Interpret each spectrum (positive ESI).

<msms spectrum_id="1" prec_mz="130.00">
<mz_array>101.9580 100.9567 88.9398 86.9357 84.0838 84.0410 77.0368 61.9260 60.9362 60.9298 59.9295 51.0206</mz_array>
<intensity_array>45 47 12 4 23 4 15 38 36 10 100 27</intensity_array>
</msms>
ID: Reads as inorganic or metal-containing ion. tR 792 s.

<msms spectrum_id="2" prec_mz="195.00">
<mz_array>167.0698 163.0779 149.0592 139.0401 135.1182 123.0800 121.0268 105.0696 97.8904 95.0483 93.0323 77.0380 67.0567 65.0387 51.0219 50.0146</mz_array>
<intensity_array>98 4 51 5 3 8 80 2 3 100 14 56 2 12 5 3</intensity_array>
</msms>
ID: No annotation. tR 792 s.

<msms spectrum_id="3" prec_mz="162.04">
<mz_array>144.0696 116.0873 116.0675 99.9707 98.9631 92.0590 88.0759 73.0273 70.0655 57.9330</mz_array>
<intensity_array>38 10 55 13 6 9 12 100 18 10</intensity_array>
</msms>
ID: No annotation. tR 790 s.

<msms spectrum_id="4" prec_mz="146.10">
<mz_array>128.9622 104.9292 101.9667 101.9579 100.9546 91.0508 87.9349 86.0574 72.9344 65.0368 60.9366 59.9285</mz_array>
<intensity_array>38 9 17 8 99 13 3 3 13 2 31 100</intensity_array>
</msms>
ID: Reads as inorganic or metal-containing ion. tR 791 s.

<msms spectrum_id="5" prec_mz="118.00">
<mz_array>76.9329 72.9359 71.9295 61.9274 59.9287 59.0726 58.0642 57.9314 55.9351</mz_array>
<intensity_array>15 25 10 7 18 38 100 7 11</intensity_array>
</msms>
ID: Reads as inorganic or metal-containing ion. This scan alone may not settle the call. tR 791 s.

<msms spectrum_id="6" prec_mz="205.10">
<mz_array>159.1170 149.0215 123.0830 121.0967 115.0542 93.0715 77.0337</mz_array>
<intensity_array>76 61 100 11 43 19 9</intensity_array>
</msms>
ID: Small ions: 121.0967 C4H13N2O2+, 115.0542 C9H7+. tR 792 s.

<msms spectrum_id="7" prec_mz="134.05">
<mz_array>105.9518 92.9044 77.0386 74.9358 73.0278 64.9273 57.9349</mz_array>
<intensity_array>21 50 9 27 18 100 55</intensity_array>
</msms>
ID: Reads as inorganic or metal-containing ion. tR 791 s.

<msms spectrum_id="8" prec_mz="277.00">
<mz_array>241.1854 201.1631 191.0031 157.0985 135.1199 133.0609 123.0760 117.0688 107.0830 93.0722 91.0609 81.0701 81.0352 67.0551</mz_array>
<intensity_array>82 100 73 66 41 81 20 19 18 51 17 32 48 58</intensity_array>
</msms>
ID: Unknown. tR 792 s.

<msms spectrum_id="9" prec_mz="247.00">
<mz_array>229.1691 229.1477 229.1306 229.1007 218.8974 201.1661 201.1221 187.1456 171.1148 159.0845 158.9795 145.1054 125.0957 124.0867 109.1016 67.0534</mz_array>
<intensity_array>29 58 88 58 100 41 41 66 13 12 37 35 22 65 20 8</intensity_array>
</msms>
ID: Not annotated. tR 792 s.

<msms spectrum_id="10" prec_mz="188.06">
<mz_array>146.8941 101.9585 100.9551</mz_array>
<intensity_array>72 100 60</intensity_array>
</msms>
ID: Reads as inorganic or metal-containing ion. This scan alone may not settle the call. tR 790 s.

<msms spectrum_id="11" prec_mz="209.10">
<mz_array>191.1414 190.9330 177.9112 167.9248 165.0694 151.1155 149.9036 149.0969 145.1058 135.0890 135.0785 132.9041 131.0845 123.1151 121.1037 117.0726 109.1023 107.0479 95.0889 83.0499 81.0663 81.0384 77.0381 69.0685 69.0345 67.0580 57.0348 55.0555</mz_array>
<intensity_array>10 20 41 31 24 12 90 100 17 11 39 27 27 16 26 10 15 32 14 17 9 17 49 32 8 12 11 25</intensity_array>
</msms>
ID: Reads as inorganic or metal-containing ion. This scan alone may not settle the call. tR 792 s.

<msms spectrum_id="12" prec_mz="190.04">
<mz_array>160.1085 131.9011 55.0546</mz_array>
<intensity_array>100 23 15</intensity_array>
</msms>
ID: Reads as inorganic or metal-containing ion. This scan alone may not settle the call. tR 790 s.

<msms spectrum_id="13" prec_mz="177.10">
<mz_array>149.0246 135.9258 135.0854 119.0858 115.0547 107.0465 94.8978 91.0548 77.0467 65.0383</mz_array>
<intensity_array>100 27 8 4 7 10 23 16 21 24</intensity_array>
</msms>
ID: Small ions: 65.0383 C5H5+. tR 791 s.

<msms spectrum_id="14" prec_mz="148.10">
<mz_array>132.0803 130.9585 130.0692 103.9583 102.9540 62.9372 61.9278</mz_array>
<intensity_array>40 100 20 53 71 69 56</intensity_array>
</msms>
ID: Reads as inorganic or metal-containing ion. tR 791 s.

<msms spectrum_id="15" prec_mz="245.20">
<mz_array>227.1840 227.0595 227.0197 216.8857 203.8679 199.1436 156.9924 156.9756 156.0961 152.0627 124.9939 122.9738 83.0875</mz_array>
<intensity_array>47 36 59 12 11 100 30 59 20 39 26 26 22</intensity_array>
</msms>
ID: Reads as inorganic or metal-containing ion. This scan alone may not settle the call. tR 792 s.

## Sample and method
Organism or sample type: Mus musculus
Instrument: ABI Sciex 5600 TripleTOF
Genotype: Ahr heterozygous (Ahr+/-)
Treatment: none (chow diet)
Material: serum
Sample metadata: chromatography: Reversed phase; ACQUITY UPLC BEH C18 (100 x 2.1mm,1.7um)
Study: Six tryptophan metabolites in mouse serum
